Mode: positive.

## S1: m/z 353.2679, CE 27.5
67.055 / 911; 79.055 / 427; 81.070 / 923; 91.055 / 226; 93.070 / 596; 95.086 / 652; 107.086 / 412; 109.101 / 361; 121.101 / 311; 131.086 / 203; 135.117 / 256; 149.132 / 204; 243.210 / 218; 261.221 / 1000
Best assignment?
Tentatively the lipid MG 18:3 (C21H36O4, [M+H]+).

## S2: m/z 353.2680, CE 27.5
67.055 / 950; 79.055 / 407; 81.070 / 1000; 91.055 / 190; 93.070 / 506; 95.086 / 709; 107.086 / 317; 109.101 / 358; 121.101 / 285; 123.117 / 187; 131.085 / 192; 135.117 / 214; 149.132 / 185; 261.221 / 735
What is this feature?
Tentatively the lipid MG 18:3 (C21H36O4, [M+H]+).

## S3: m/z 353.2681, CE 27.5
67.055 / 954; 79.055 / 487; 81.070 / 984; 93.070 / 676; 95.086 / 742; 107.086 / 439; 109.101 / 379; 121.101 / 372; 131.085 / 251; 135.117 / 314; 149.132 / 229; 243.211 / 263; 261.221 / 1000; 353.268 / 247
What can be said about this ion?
Tentatively the lipid MG 18:3 (C21H36O4, [M+H]+).

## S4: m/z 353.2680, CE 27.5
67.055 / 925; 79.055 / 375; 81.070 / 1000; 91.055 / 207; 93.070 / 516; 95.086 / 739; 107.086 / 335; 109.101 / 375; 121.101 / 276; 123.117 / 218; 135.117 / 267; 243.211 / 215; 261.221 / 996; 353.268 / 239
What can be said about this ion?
Tentatively the lipid MG 18:3 (C21H36O4, [M+H]+).

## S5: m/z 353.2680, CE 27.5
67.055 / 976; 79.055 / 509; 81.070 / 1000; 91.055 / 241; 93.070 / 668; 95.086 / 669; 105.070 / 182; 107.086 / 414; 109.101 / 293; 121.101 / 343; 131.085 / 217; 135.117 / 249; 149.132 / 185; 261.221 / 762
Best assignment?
Tentatively the lipid MG 18:3 (C21H36O4, [M+H]+).

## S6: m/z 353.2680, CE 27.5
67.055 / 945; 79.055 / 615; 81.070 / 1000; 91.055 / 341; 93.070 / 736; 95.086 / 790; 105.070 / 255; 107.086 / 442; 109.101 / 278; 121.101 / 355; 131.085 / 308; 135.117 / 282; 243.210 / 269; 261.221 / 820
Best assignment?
Tentatively the lipid MG 18:3 (C21H36O4, [M+H]+).

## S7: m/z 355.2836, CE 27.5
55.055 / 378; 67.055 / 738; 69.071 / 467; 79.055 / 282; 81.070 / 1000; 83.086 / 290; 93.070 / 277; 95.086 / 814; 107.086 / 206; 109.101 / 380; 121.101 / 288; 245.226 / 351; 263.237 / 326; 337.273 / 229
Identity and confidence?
Losses from the precursor: H2O to 337.273. Composition C21H39O4+; not identified further.

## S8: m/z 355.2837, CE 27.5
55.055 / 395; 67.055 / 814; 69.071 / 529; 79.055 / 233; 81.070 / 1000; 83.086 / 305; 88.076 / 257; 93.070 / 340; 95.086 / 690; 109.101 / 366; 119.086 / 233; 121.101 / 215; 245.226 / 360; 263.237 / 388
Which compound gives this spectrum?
By mass alone: 119.086 C9H11+, 109.101 C8H13+, 95.086 C7H11+, 93.070 C7H9+, 88.076 C4H10NO+, 83.086 C6H11+, 81.070 C6H9+, 79.055 C6H7+.

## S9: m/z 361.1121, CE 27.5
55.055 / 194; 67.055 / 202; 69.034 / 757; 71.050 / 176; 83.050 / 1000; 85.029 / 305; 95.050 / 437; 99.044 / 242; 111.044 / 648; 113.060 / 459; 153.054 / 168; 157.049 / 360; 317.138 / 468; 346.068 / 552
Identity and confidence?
Best ion formula, uncertain: C15H21O10+.

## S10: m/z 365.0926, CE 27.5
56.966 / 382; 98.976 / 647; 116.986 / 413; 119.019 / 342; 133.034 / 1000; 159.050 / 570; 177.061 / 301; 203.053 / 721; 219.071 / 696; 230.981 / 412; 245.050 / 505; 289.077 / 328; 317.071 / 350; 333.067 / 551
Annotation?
Losses from the precursor: CH4O to 333.067.

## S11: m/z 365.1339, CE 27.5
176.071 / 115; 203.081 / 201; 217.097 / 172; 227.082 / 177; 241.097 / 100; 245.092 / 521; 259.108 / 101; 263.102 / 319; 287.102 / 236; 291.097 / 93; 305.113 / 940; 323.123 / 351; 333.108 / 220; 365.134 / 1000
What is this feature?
Losses from the precursor: CH4O to 333.108, C2H2O to 323.123, C2H4O2 to 305.113, C6H10O5 to 203.081. C17H21N2O7+; most likely C17H20N2O7 as [M+H]+. No structure assigned.

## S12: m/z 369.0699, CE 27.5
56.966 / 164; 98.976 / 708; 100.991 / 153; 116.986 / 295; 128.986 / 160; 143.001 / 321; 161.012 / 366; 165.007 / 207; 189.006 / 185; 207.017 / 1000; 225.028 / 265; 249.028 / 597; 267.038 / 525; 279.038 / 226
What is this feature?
Probably not a sample metabolite as such: calcium adduct ion, CaC11H21O11+.

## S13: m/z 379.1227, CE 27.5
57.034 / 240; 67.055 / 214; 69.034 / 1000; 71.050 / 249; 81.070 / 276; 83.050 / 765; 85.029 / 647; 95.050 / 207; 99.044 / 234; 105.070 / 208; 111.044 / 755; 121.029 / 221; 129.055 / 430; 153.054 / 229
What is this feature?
Best ion formula, uncertain: C15H23O11+.

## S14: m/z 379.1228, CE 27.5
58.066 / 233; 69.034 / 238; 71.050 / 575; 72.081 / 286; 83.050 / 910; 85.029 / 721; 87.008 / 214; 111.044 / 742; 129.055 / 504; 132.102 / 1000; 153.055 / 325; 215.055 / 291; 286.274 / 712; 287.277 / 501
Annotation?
Best ion formula, uncertain: C15H23O11+.

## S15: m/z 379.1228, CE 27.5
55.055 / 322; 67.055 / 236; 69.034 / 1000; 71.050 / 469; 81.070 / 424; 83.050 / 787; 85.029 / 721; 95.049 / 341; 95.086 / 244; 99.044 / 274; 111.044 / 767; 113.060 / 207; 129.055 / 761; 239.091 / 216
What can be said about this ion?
Best ion formula, uncertain: C15H23O11+.

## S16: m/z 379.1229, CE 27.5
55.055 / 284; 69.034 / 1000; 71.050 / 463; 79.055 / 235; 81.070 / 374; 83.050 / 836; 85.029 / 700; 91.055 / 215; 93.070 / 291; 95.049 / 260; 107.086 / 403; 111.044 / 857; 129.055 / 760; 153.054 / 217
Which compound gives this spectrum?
Best ion formula, uncertain: C15H23O11+.

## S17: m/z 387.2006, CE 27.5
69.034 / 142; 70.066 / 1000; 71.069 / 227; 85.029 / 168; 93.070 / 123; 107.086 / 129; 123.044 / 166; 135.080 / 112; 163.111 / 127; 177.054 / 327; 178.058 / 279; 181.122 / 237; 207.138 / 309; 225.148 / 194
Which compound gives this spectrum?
Losses from the precursor: C6H10O5 to 225.148, C6H12O6 to 207.138. By mass alone: 163.111 C11H15O+, 135.080 C9H11O+, 123.044 C7H7O2+, 107.086 C8H11+, 93.070 C7H9+, 85.029 C4H5O2+.

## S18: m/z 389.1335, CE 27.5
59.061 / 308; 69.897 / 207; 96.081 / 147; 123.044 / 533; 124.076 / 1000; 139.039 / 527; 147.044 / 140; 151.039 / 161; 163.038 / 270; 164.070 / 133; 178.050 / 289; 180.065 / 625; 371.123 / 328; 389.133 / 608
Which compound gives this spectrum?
Losses from the precursor: H2O to 371.123. Best ion formula, uncertain: C19H21N2O7+.

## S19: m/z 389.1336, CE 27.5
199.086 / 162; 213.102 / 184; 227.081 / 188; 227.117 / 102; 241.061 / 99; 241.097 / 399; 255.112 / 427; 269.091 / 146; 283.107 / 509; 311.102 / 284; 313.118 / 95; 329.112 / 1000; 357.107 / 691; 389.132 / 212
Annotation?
Losses from the precursor: CH4O to 357.107, C2H4O2 to 329.112, C6H10O5 to 227.081, C6H8O6 to 213.102. C19H21N2O7+; most likely C19H20N2O7 as [M+H]+. No structure assigned.

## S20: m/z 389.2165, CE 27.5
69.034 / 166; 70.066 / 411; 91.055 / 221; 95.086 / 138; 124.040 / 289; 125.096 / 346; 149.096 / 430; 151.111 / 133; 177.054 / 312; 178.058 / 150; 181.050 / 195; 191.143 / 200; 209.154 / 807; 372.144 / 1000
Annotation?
Losses from the precursor: C6H12O6 to 209.154. By mass alone: 151.111 C10H15O+, 149.096 C10H13O+, 125.096 C8H13O+, 124.040 C6H6NO2+, 95.086 C7H11+, 91.055 C7H7+, 69.034 C4H5O+.

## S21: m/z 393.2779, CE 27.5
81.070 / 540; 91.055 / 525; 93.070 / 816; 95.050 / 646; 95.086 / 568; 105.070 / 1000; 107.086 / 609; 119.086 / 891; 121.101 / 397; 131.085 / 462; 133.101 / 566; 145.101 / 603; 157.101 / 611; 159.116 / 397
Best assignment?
C27H37O2+; most likely C27H36O2 as [M+H]+. No structure assigned. Class: Prenol lipids.
Candidates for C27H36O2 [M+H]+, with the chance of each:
- 37% 3-hydroxy-10'-apo-alpha-carotenal, CC(C=CC=O)=CC=CC=C(C)C=CC=C(C)C=CC1C(C)=CC(O)CC1(C)C
- 63% other

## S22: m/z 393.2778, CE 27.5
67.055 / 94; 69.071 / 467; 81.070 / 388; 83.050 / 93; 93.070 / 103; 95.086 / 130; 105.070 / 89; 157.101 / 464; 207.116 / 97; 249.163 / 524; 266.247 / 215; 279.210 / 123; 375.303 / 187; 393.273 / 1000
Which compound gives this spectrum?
By mass alone: 157.101 C12H13+, 105.070 C8H9+, 95.086 C7H11+, 93.070 C7H9+, 83.050 C5H7O+, 81.070 C6H9+, 67.055 C5H7+.

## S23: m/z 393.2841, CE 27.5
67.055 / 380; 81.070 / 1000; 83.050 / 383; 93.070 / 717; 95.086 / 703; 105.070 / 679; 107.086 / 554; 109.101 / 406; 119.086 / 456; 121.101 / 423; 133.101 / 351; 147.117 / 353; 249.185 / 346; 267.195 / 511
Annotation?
Best ion formula, uncertain: C20H41O7+.

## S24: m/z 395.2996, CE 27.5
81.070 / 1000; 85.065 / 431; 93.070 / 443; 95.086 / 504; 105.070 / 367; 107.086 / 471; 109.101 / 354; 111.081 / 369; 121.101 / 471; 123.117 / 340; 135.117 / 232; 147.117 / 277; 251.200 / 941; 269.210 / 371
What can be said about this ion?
By mass alone: 121.101 C9H13+, 111.081 C7H11O+, 107.086 C8H11+, 105.070 C8H9+, 95.086 C7H11+, 93.070 C7H9+, 85.065 C5H9O+, 81.070 C6H9+. Tentative formulas, best first: C20H43O7+, score 0.51. If right, neutral C20H42O7, [M+H]+.

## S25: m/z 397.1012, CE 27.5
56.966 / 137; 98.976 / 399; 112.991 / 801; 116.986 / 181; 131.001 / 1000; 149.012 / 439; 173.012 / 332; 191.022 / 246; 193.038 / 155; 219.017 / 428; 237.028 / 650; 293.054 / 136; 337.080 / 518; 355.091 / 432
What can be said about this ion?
Probably not a sample metabolite as such: calcium adduct ion, CaC13H25O11+.

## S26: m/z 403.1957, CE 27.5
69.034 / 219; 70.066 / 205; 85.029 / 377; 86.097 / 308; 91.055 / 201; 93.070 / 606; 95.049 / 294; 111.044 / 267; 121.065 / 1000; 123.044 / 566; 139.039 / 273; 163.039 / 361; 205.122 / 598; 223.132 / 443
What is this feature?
Losses from the precursor: C6H12O6 to 223.132. By mass alone: 139.039 C7H7O3+, 123.044 C7H7O2+, 121.065 C8H9O+, 111.044 C6H7O2+, 95.049 C6H7O+, 93.070 C7H9+, 86.097 C5H12N+, 85.029 C4H5O2+.

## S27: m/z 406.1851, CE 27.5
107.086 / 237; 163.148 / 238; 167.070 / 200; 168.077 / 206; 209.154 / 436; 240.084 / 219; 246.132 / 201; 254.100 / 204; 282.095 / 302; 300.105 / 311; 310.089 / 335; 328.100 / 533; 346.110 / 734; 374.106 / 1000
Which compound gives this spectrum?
By mass alone: 163.148 C12H19+, 107.086 C8H11+.

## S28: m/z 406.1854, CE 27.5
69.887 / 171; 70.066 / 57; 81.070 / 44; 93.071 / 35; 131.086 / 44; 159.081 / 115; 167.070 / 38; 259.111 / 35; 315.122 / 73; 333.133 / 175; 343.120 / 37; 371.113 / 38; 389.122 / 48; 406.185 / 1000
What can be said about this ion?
Losses from the precursor: C3H9NO2 to 315.122. Best ion formula, uncertain: C21H28NO7+.

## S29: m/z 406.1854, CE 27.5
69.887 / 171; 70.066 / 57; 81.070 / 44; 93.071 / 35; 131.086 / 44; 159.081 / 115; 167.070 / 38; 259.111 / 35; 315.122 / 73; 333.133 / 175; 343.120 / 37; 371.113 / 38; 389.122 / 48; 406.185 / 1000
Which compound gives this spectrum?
Losses from the precursor: C3H9NO2 to 315.122. Best ion formula, uncertain: C21H28NO7+.

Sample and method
Species named by the depositors: Dioscorea bulbifera
MS platform: Q Exactive
Project: Reference metabolome of Dioscorea bulbifera, several tissues, redundant spectra removed
